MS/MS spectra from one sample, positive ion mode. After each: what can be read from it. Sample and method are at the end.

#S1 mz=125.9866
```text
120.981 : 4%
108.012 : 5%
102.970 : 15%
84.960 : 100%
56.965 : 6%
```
Probably not a sample metabolite as such: calcium adduct ion, CaC3H4NO2+. RT = 23 s

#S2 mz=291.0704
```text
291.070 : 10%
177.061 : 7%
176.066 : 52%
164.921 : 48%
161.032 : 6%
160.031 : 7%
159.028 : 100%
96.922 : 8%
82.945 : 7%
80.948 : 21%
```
Likely Inosine, O=c1nc[nH]c2c1ncn2C1OC(CO)C(O)C1O (C10H12N4O5, [M+Na]+). Class: Purine nucleosides. RT = 24 s.
Chance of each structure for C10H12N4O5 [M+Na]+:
- Inosine, O=c1nc[nH]c2c1ncn2C1OC(CO)C(O)C1O: 0.82
- Allopurinol riboside, OCC1OC(n2ncc3c(O)ncnc32)C(O)C1O: 0.03
- something else: 0.15
Peak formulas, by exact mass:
- 159.028: C5H4N4NaO+
- 176.066: C5H10N3O4+
- 177.061: C4H9N4O4+
- 291.070: C10H12N4NaO5+ (precursor)

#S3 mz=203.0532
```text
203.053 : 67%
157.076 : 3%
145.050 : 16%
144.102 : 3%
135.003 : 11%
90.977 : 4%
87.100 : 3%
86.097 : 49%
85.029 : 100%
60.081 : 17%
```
Unknown. RT = 25 s

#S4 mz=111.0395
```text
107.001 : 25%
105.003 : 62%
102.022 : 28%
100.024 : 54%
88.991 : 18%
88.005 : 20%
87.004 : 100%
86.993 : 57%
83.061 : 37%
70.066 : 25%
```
Unknown. RT = 25 s

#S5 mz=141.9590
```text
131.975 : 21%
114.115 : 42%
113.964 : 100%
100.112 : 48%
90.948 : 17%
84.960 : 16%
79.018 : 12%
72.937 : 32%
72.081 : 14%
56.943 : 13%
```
Likely inorganic or metal-containing ion. RT = 25 s

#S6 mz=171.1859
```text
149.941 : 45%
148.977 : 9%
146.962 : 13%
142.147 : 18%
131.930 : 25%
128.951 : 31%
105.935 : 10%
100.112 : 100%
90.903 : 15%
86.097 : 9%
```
Likely formula C10H22N2 ([M+H]+, ion C10H23N2+). Some main peaks are unassigned, so the spectrum may be mixed. RT = 26 s

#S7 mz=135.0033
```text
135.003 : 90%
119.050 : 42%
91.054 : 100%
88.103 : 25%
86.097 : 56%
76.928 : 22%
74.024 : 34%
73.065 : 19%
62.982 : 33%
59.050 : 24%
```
Not annotated. RT = 27 s

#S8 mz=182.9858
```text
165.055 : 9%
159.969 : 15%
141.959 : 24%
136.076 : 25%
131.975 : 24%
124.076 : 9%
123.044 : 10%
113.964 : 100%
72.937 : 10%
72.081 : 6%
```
Probably not a sample metabolite as such: iron adduct ion, FeC5H7N2O2+. RT = 28 s

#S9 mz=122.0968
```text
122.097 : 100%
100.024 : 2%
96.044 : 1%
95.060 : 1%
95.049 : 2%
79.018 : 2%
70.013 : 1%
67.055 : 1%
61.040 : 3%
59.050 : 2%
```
The ion is C8H12N+. A better scan would help confirm this. RT = 28 s

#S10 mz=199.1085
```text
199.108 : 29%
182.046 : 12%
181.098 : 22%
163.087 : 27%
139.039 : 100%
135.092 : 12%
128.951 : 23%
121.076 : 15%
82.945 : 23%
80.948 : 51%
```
Ion formula probably C9H15N2O3+. RT = 29 s.
Peak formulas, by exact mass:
- 121.076: C7H9N2+ (C2H6O3 lost)
- 135.092: C8H11N2+ (CH2O2 + H2O lost)
- 139.039: C7H7O3+ (C2H8N2 lost)
- 163.087: C9H11N2O+ (2 H2O lost)
- 181.098: C9H13N2O2+ (H2O lost)
- 199.108: C9H15N2O3+ (precursor)

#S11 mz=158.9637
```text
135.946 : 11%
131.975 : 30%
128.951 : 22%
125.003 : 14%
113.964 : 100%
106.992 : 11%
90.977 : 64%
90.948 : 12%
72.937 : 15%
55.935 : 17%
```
Likely inorganic or metal-containing ion. RT = 29 s

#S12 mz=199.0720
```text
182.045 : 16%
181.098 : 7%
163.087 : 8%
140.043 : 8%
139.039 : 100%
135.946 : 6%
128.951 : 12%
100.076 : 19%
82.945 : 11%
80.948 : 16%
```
Likely formula C8H10N2O4 ([M+H]+, ion C8H11N2O4+). RT = 30 s.
Peak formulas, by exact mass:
- 100.076: C5H10NO+ (C3HNO3 lost)
- 139.039: C7H7O3+ (CH4N2O lost)
- 182.045: C8H8NO4+ (NH3 lost)

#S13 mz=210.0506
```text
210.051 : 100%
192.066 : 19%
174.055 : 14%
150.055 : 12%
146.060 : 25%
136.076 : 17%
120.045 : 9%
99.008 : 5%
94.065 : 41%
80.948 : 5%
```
Low-mass fragments fit 99.008 C4H3O3+. RT = 32 s

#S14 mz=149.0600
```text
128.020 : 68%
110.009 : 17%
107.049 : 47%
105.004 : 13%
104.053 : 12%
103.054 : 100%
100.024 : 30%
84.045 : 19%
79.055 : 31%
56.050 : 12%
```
Likely formula C9H8O2 ([M+H]+, ion C9H9O2+). RT = 32 s.
Chance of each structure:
- O=C(O)CC(O)c1ccccc1 as [M+H-H2O]+: 0.16
- 3-Isochromanone, O=C1Cc2ccccc2CO1 as [M+H]+: 0.03
- something else: 0.81
Peak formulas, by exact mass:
- 79.055: C6H7+ (C3H2O2 lost)
- 103.054: C8H7+ (CH2O2 lost)
- 107.049: C7H7O+ (C2H2O lost)

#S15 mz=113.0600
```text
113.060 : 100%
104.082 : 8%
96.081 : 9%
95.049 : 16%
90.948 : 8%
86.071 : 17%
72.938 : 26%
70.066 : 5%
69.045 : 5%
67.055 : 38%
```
Neutral losses: H2O to 95.049, CH2O2 to 67.055. Low-mass fragments fit 95.049 C6H7O+, 69.045 C3H5N2+, 67.055 C5H7+. RT = 34 s

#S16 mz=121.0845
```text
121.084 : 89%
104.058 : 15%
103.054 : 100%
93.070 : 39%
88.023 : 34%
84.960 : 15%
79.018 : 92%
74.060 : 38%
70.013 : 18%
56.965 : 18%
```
The ion is C8H10N+. What was isolated is the M+1 isotope of that ion. RT = 34 s

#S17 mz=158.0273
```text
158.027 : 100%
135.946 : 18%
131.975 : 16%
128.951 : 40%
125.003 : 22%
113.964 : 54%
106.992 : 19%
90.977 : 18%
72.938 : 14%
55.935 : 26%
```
Likely inorganic or metal-containing ion. RT = 36 s

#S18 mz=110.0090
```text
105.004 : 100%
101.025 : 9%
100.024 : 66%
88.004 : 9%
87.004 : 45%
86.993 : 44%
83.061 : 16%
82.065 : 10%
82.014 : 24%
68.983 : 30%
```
Probably not a sample metabolite as such: magnesium adduct ion, MgC3H4NO2+. RT = 37 s

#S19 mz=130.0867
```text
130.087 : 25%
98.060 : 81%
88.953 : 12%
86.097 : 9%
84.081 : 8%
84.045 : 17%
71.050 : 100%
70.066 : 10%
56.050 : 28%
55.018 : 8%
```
Likely formula C6H11NO2 ([M+H]+, ion C6H12NO2+). RT = 37 s.
Peak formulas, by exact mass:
- 55.018: C3H3O+ (C3H9NO lost)
- 56.050: C3H6N+ (C3H6O2 lost)
- 70.066: C4H8N+ (C2H4O2 lost)
- 71.050: C4H7O+ (C2H5NO lost)
- 84.045: C4H6NO+ (C2H6O lost)
- 84.081: C5H10N+ (CH2O2 lost)
- 86.097: C5H12N+ (CO2 lost)
- 98.060: C5H8NO+ (CH4O lost)
- 130.087: C6H12NO2+ (precursor)

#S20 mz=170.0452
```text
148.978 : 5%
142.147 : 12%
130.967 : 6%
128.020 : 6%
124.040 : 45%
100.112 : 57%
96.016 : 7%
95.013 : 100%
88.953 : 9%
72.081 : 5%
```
Tentatively N-(2-furoyl)glycine, O=C(O)CNC(=O)c1ccco1 (C7H7NO4, [M+H]+). RT = 38 s.
Chance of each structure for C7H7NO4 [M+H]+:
- N-(2-furoyl)glycine, O=C(O)CNC(=O)c1ccco1: 0.65
- something else: 0.35
Peak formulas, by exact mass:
- 95.013: C5H3O2+ (C2H5NO2 lost)
- 124.040: C6H6NO2+ (CH2O2 lost)

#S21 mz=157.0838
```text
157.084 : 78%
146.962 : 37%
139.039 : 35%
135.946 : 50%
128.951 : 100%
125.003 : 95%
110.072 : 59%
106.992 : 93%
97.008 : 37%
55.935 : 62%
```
Ion formula probably C6H14NaO3+. Another ion of the same compound would help confirm this. Some main peaks are unassigned, so the spectrum may be mixed. RT = 39 s

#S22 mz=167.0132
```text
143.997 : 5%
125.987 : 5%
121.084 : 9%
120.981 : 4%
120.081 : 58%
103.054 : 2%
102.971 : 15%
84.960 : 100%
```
Probably not a sample metabolite as such: calcium adduct ion, CaC5H7N2O2+. RT = 39 s

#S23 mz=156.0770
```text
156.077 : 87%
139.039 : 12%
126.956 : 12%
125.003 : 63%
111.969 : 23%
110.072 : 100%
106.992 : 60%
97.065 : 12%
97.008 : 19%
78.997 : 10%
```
Likely histidine, NC(Cc1c[nH]cn1)C(=O)O (C6H9N3O2, [M+H]+). RT = 42 s

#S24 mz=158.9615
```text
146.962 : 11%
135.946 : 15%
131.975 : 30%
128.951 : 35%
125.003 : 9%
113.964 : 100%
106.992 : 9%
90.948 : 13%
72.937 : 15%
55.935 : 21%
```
Likely inorganic or metal-containing ion. RT = 42 s

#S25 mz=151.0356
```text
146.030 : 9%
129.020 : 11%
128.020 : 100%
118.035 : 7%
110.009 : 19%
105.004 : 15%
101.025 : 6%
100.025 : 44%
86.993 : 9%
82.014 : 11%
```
Probably not a sample metabolite as such: magnesium adduct ion, MgC5H7N2O2+. RT = 43 s

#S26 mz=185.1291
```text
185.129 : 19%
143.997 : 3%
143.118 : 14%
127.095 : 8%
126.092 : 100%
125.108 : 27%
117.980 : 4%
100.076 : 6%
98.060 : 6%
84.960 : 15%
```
Tentatively N-[3-(2-oxopyrrolidin-1-yl)propyl]acetamide, CC(=O)NCCCN1CCCC1=O (C9H16N2O2, [M+H]+). RT = 43 s.
Chance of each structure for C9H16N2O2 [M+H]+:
- N-[3-(2-oxopyrrolidin-1-yl)propyl]acetamide, CC(=O)NCCCN1CCCC1=O: 0.51
- something else: 0.49
Peak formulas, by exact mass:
- 98.060: C5H8NO+ (C4H9NO lost)
- 100.076: C5H10NO+ (C4H7NO lost)
- 125.108: C7H13N2+ (C2H4O2 lost)
- 126.092: C7H12NO+ (C2H5NO lost)
- 143.118: C7H15N2O+ (C2H2O lost)
- 185.129: C9H17N2O2+ (precursor)

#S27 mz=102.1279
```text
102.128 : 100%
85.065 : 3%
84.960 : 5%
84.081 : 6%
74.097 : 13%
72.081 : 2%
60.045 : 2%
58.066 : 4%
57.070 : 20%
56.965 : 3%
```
Tentatively Triethylamine, CCN(CC)CC (C6H15N, [M+H]+). Class: Organonitrogen compounds. RT = 46 s.
Chance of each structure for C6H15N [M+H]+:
- Triethylamine, CCN(CC)CC: 0.70
- N,N-dimethylbutylamine, CCCCN(C)C: 0.03
- something else: 0.27
Peak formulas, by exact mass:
- 57.070: C4H9+ (C2H7N lost)
- 58.066: C3H8N+ (C3H8 lost)
- 72.081: C4H10N+ (C2H6 lost)
- 74.097: C4H12N+ (C2H4 lost)
- 102.128: C6H16N+ (precursor)

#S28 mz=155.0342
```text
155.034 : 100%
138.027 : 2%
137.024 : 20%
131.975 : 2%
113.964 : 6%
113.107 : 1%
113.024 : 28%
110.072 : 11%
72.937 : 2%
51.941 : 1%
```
Likely formula C7H6O4 ([M+H]+, ion C7H7O4+). RT = 46 s.
Peak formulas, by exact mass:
- 113.024: C5H5O3+ (C2H2O lost)
- 137.024: C7H5O3+ (H2O lost)
- 155.034: C7H7O4+ (precursor)

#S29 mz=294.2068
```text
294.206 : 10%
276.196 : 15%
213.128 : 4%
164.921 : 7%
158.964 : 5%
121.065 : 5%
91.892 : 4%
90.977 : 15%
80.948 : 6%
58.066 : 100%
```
Ion formula probably C17H28NO3+. This spectrum alone may not be enough to confirm it. RT = 49 s.
Peak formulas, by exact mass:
- 58.066: C3H8N+
- 121.065: C8H9O+
- 213.128: C15H17O+ (C2H11NO2 lost)
- 276.196: C17H26NO2+ (H2O lost)
- 294.206: C17H28NO3+ (precursor)

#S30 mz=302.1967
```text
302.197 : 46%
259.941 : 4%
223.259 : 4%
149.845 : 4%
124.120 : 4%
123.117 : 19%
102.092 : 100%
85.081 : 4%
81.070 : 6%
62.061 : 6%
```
Tentatively CC1(C)CC(OC(=O)CCC(=O)O)CC(C)(C)N1CCO (C15H27NO5, [M+H]+). RT = 49 s.
Chance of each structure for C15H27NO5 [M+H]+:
- CC1(C)CC(OC(=O)CCC(=O)O)CC(C)(C)N1CCO: 0.63
- CC1(C)CC(O)CC(C)(C)N1CCOC(=O)CCC(=O)O: 0.05
- CCON1C(C)(C)CC(OC(=O)CCC(=O)O)CC1(C)C: 0.04
- CC(O)N1C(C)(C)CC(OC(=O)CCC(=O)O)CC1(C)C: 0.03
- something else: 0.25
Peak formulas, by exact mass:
- 62.061: C2H8NO+
- 81.070: C6H9+
- 102.092: C5H12NO+
- 123.117: C9H15+
- 302.197: C15H28NO5+ (precursor)

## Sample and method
Sample origin: Homo sapiens
Mass spectrometer: Q Exactive
Material: serum
Dataset: U19 T1000 Serum Untargeted Metabolomics
Repository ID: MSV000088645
